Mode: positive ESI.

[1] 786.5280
81.0705	2
86.0969	2
95.0859	3
184.0732	100	C5H15NO4P+
185.0765	9
186.0772	3
277.1796	8	C17H25O3+
502.2306	2
601.5187	21	C39H69O4+
613.4456	4
645.4731	2
ID: Best ion formula, uncertain: C42H77NO10P+. Likely class: Glycerophospholipids. Elutes at 23.2 min.

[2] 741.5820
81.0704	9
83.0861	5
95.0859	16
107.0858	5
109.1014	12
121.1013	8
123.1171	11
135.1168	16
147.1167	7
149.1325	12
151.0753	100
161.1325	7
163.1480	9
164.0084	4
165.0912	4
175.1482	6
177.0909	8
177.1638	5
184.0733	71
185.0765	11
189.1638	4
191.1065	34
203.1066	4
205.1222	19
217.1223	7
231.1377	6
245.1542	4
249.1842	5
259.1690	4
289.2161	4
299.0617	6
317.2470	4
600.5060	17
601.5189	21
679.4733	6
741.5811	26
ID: Fragments with one fitting formula: 163.1480 C12H19+, 161.1325 C12H17+, 149.1325 C11H17+, 147.1167 C11H15+, 135.1168 C10H15+, 123.1171 C9H15+, 121.1013 C9H13+, 109.1014 C8H13+, 107.0858 C8H11+, 95.0859 C7H11+, 81.0704 C6H9+. No formula scored well. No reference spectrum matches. Elutes at 23.2 min.

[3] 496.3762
57.0707	14	C4H9+
62.0608	43	C2H8NO+
71.0861	19	C5H11+
75.0447	33	C3H7O2+
76.0878	11
86.0971	14	C5H12N+
89.0602	11
91.8917	12
92.9305	11
104.1073	65	C5H14NO+
111.0809	14	C7H11O+
111.1170	10	C8H15+
131.9404	13
184.0733	100	C5H15NO4P+
207.1580	14
242.2478	13	C15H32NO+
281.0115	14
286.2315	12
296.9646	12
304.3664	20
330.0661	15
359.0487	12
364.1623	12
371.7780	13
404.4433	16
404.4654	12
404.4807	16
453.3333	24	C23H50O6P+ (C2H5N lost)
478.3291	15
ID: Tentatively 1-O-hexadecyl-2-C-methyl-3-phosphatidylcholine, CCCCCCCCCCCCCCCCOCC(C)(O)COP(=O)([O-])OCC[N+](C)(C)C or a related isomer (C25H54NO6P, [M+H]+). Likely class: Glycerophospholipids. Elutes at 23.2 min.

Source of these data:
Organism: Euploea core
MS platform: Q Exactive
Study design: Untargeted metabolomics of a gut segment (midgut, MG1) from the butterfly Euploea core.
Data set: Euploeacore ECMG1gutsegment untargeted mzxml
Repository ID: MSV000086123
